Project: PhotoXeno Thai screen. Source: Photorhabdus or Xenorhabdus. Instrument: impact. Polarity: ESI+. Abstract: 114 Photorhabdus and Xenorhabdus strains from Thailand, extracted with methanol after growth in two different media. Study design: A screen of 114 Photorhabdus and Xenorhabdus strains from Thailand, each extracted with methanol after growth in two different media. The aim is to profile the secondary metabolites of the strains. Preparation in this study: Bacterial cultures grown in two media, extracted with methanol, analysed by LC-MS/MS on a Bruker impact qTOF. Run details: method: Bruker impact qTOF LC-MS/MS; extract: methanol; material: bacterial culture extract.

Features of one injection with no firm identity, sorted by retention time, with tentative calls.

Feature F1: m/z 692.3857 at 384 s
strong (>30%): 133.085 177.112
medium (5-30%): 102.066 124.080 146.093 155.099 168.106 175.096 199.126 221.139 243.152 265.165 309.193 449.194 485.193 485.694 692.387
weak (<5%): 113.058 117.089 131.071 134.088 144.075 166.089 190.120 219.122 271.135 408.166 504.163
Ion formula probably C33H58NO14+. A better scan would help confirm this. (p = 0.78).
Annotated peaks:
- 117.089: C6H13O2+
- 131.071: C6H11O3+
- 133.085: C6H13O3+
- 175.096: C8H15O4+
- 177.112: C8H17O4+
- 221.139: C10H21O5+
- 408.166: C13H30NO13+
- 449.194: C20H33O11+
- 692.387: precursor

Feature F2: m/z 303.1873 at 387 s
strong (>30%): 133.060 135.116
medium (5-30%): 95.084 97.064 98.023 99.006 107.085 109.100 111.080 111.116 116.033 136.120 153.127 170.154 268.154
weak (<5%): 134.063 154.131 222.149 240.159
Ion C14H27N2O5+, likely [M+H]+ of C14H26N2O5; structure open. A better scan would help confirm this. (p = 0.84).
Annotated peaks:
- 95.084: C7H11+
- 97.064: C6H9O+
- 98.023: C4H4NO2+
- 99.006: C4H3O3+
- 107.085: C8H11+
- 109.100: C8H13+
- 111.080: C7H11O+
- 111.116: C8H15+
- 116.033: C4H6NO3+
- 133.060: C4H9N2O3+
- 135.116: C10H15+
- 153.127: C10H17O+
- 170.154: C10H20NO+
- 268.154: C14H22NO4+ (H2O + NH3 lost)

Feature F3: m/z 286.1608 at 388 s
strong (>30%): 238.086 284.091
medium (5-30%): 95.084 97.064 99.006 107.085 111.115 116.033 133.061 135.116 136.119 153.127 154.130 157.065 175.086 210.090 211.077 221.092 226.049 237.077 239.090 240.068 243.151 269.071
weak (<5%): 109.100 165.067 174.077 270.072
By mass alone: 116.033 C4H6NO3+, 111.115 C8H15+, 107.085 C8H11+.

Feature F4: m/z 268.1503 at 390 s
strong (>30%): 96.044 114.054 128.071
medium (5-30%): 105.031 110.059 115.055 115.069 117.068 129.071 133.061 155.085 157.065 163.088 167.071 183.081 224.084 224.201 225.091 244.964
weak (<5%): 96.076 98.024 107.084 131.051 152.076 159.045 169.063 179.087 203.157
Ranked ion formulas (unconfirmed): C14H22NO4+, score 0.21.

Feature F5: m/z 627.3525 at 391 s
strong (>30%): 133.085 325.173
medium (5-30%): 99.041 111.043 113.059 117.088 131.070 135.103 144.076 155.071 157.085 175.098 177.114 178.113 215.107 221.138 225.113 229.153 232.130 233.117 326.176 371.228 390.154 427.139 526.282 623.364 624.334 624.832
Composition C28H52N4NaO10+; not identified further. A better scan would help confirm this. (p = 0.94).
Annotated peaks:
- 99.041: C3H8NaO2+
- 111.043: C6H7O2+
- 113.059: C6H9O2+
- 131.070: C6H11O3+
- 133.085: C6H13O3+
- 155.071: C8H11O3+
- 157.085: C8H13O3+
- 177.114: C9H13N4+
- 215.107: C14H15O2+
- 233.117: C14H17O3+
- 427.139: C15H24N4NaO9+
Ranked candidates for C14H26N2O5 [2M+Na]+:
- 13% 3-hydroxydecanoyl asparagine, CCCCCCCC(O)CC(=O)NC(CC(N)=O)C(=O)O (in silico)
- 3% NC(=O)CC(NC(=O)CCCCCCCCCO)C(=O)O (in silico)
- 84% something else

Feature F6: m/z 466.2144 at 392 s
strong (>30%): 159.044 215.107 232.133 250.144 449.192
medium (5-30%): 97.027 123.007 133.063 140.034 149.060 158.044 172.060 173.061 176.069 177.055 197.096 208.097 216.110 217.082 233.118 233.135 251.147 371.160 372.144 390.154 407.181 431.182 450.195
[M+NH4]+ of C22H28N2O8; a weak lead is CC(=O)NC1CC(=O)OC1C(O)C(=O)NC(CC(C)C)C1Cc2cccc(O)c2C(=O)O1 or something close to it. (p = 0.51).
Annotated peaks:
- 97.027: C5H5O2+
- 133.063: C9H9O+
- 140.034: C6H6NO3+
- 149.060: C9H9O2+
- 158.044: C6H8NO4+
- 159.044: C10H7O2+
- 172.060: C7H10NO4+
- 176.069: C10H10NO2+
- 177.055: C10H9O3+
- 197.096: C14H13O+
- 208.097: C11H14NO3+
- 215.107: C14H15O2+
- 217.082: C8H13N2O5+
- 232.133: C14H18NO2+
- 233.118: C14H17O3+
- 250.144: C14H20NO3+
- 371.160: C20H23N2O5+ (C2H9NO3 lost)
- 372.144: C20H22NO6+ (C2H10N2O2 lost)
- 390.154: C20H24NO7+ (C2H8N2O lost)
- 407.181: C20H27N2O7+ (C2H5NO lost)
- 431.182: C22H27N2O7+ (H2O + NH3 lost)
- 449.192: C22H29N2O8+ (NH3 lost)
Ranked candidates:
- 38% CC(=O)NC1CC(=O)OC1C(O)C(=O)NC(CC(C)C)C1Cc2cccc(O)c2C(=O)O1 as [M+NH4]+
- 14% CC(=O)NC(CC(N)=O)C(O)C(O)C(=O)NC(CC(C)C)C1Cc2cccc(O)c2C(=O)O1 as [M+H]+
- 48% something else

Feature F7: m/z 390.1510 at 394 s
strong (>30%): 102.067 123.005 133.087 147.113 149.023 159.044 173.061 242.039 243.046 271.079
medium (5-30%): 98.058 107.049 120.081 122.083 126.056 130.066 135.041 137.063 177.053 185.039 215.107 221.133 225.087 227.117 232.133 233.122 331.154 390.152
Ion C20H24NO7+, likely [M+H]+ of C20H23NO7; structure open. A better scan would help confirm this. (p = 0.72).
Annotated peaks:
- 98.058: C5H8NO+
- 107.049: C7H7O+
- 120.081: C8H10N+
- 126.056: C6H8NO2+
- 130.066: C9H8N+
- 133.087: C6H13O3+
- 135.041: C8H7O2+
- 149.023: C8H5O3+
- 159.044: C10H7O2+
- 177.053: C10H9O3+
- 215.107: C14H15O2+
- 221.133: C17H17+
- 232.133: C14H18NO2+
- 243.046: C10H11O7+
- 271.079: C12H15O7+
- 331.154: C19H23O5+ (CHNO2 lost)
- 390.152: precursor
Ranked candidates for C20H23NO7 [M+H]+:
- 28% AI-77-F, CC(C)CC(NC(=O)C(O)C1C=CC(=O)O1)C1Cc2cccc(O)c2C(=O)O1
- 72% something else

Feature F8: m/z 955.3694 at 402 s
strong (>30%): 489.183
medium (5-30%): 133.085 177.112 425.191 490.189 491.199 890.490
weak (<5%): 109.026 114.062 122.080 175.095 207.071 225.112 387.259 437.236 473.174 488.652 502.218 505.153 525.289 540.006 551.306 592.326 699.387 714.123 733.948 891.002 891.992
Ion formula probably C44H60N4NaO18+. This ion alone may not settle the call. (p = 0.89).
Annotated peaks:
- 133.085: C6H13O3+

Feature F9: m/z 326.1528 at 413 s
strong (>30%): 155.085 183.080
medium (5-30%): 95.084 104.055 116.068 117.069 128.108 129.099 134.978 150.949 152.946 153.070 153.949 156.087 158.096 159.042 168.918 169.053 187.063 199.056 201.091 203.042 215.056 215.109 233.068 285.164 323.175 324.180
Ion C14H25NNaO6+, likely [M+Na]+ of C14H25NO6; structure open. This ion alone may not settle the call. (p = 0.74).
Annotated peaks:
- 116.068: C5H10NO2+
- 117.069: C9H9+
- 128.108: C7H14NO+
- 153.070: C12H9+
- 155.085: C12H11+
- 158.096: C11H12N+
- 183.080: C13H11O+
- 199.056: C7H12NaO5+
- 201.091: C13H13O2+
- 215.056: C9H11O6+

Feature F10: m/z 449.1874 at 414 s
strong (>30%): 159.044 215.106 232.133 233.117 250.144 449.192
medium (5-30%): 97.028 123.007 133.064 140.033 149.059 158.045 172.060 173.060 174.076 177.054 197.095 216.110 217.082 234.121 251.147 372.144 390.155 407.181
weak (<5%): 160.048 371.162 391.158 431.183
[M+H]+ of C22H28N2O8; a weak lead is CC(=O)NC1CC(=O)OC1C(O)C(=O)NC(CC(C)C)C1Cc2cccc(O)c2C(=O)O1 or something close to it. (p = 0.52).
Annotated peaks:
- 97.028: C5H5O2+
- 133.064: C9H9O+
- 140.033: C6H6NO3+
- 149.059: C9H9O2+
- 158.045: C6H8NO4+
- 159.044: C10H7O2+
- 172.060: C7H10NO4+
- 173.060: C11H9O2+
- 174.076: C7H12NO4+
- 177.054: C10H9O3+
- 197.095: C14H13O+
- 215.106: C14H15O2+
- 217.082: C8H13N2O5+
- 232.133: C14H18NO2+
- 233.117: C14H17O3+
- 250.144: C14H20NO3+
- 371.162: C20H23N2O5+ (C2H6O3 lost)
- 372.144: C20H22NO6+ (C2H7NO2 lost)
- 390.155: C20H24NO7+ (C2H5NO lost)
- 407.181: C20H27N2O7+ (C2H2O lost)
- 431.183: C22H27N2O7+ (H2O lost)
- 449.192: precursor
Ranked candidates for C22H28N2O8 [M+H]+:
- 42% CC(=O)NC1CC(=O)OC1C(O)C(=O)NC(CC(C)C)C1Cc2cccc(O)c2C(=O)O1
- 58% something else

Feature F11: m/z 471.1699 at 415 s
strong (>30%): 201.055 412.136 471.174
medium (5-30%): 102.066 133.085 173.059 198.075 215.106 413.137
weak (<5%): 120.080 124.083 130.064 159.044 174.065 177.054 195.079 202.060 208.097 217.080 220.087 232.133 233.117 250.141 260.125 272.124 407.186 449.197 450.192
[M+Na]+ of C22H28N2O8; best candidate, uncertain: CC(=O)NC1CC(=O)OC1C(O)C(=O)NC(CC(C)C)C1Cc2cccc(O)c2C(=O)O1. (p = 0.61).
Annotated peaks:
- 120.080: C8H10N+
- 130.064: C9H8N+
- 133.085: C6H13O3+
- 159.044: C10H7O2+
- 173.059: C11H9O2+
- 177.054: C10H9O3+
- 195.079: C14H11O+
- 201.055: C12H9O3+
- 208.097: C11H14NO3+
- 215.106: C14H15O2+
- 232.133: C14H18NO2+
- 233.117: C14H17O3+
- 471.174: precursor
Ranked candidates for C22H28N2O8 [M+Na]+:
- 61% CC(=O)NC1CC(=O)OC1C(O)C(=O)NC(CC(C)C)C1Cc2cccc(O)c2C(=O)O1
- 39% something else

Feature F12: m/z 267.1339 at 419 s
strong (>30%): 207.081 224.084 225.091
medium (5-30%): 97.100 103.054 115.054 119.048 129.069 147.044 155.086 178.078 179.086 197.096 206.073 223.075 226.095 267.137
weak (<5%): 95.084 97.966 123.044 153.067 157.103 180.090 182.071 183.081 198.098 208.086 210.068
Reads as calcium adduct ion (CaC9H25NO5+). (p = 0.60)

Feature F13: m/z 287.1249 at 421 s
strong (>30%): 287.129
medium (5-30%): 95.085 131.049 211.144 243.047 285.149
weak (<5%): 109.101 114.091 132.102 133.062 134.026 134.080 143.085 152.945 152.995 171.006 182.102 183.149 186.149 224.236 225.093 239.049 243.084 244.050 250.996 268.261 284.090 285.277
Ion formula probably C17H19O4+. A better scan would help confirm this.

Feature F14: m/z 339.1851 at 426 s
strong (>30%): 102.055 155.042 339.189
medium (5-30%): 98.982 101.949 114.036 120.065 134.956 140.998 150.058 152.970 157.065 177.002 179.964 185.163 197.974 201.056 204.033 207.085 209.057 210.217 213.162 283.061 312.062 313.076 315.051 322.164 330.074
Ion C15H28N2NaO5+, likely [M+Na]+ of C15H28N2O5; structure open. A better scan would help confirm this. (p = 0.82).
Annotated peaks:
- 102.055: C4H8NO2+
- 120.065: C4H10NO3+
- 155.042: C4H8N2NaO3+
- 157.065: C11H9O+
- 185.163: C10H21N2O+
- 322.164: C15H25NNaO5+ (NH3 lost)
- 339.189: precursor
Ranked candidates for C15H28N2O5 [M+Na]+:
- 10% 3-hydroxyundecanoyl asparagine, CCCCCCCCC(O)CC(=O)NC(CC(N)=O)C(=O)O (in silico)
- 90% something else

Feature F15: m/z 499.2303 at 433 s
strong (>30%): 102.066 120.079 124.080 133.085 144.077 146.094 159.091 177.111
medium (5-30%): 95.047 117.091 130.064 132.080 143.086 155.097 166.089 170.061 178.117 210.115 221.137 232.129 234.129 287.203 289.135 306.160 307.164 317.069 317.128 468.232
Ion C29H31N4O4+, likely [M+H]+ of C29H30N4O4; structure open. A better scan would help confirm this. (p = 0.89).
Annotated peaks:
- 102.066: C3H8N3O+
- 117.091: C6H13O2+
- 120.079: C8H10N+
- 130.064: C9H8N+
- 132.080: C9H10N+
- 143.086: C11H11+
- 159.091: C10H11N2+
- 289.135: C19H17N2O+
- 306.160: C19H20N3O+
Ranked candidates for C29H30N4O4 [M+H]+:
- 40% NC(Cc1c[nH]c2ccccc12)C(=O)NC(Cc1ccccc1)C(=O)NC(Cc1ccccc1)C(=O)O
- 60% something else

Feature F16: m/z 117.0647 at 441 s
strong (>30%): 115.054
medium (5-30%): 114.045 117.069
Ion formula probably C4H9N2O2+. Some main peaks are unassigned, so the spectrum may be mixed.

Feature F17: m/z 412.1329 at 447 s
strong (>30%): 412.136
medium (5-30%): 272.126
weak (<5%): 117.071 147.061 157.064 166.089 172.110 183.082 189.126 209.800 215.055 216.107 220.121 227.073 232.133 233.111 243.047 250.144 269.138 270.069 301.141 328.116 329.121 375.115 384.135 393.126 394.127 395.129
[M+Na]+ of C20H23NO7; best candidate, uncertain: AI-77-F, CC(C)CC(NC(=O)C(O)C1C=CC(=O)O1)C1Cc2cccc(O)c2C(=O)O1. A better scan would help confirm this. (p = 0.56).
Annotated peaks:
- 117.071: C9H9+
- 157.064: C11H9O+
- 215.055: C9H11O6+
- 232.133: C14H18NO2+
- 233.111: C12H18NaO3+
- 250.144: C14H20NO3+
- 269.138: C14H21O5+
- 384.135: C19H23NNaO6+ (CO lost)
- 394.127: C20H21NNaO6+ (H2O lost)
- 412.136: precursor
Ranked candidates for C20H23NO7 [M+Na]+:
- 56% AI-77-F, CC(C)CC(NC(=O)C(O)C1C=CC(=O)O1)C1Cc2cccc(O)c2C(=O)O1
- 3% CC(CO)CC(NC(=O)C(O)C1C=CC(=O)O1)C1Cc2ccccc2C(=O)O1 (in silico)
- 41% something else

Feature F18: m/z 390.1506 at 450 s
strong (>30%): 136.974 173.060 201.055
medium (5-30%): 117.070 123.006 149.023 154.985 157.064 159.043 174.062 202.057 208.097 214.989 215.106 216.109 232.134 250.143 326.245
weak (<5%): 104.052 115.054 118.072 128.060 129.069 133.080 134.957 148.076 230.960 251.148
Ion formula probably C20H24NO7+. (p = 0.50).
Annotated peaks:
- 117.070: C9H9+
- 129.069: C10H9+
- 149.023: C8H5O3+
- 157.064: C11H9O+
- 159.043: C10H7O2+
- 173.060: C11H9O2+
- 201.055: C12H9O3+
- 208.097: C11H14NO3+
- 215.106: C14H15O2+
- 232.134: C14H18NO2+
- 250.143: C14H20NO3+

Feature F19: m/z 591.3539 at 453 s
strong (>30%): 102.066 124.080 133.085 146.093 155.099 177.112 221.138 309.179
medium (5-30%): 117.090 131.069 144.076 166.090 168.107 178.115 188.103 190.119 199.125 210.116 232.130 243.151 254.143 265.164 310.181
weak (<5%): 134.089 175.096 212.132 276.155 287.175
[M+H]+ of C26H54O14; best candidate, uncertain: HO-PEG13-OH, OCCOCCOCCOCCOCCOCCOCCOCCOCCOCCOCCOCCOCCO. Class: Organooxygen compounds. (p = 0.59).
Annotated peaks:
- 117.090: C6H13O2+
- 131.069: C6H11O3+
- 133.085: C6H13O3+
- 175.096: C8H15O4+
- 177.112: C8H17O4+
- 221.138: C10H21O5+
- 265.164: C12H25O6+
- 287.175: C22H23+
Ranked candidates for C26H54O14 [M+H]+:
- 59% HO-PEG13-OH, OCCOCCOCCOCCOCCOCCOCCOCCOCCOCCOCCOCCOCCO
- 41% something else
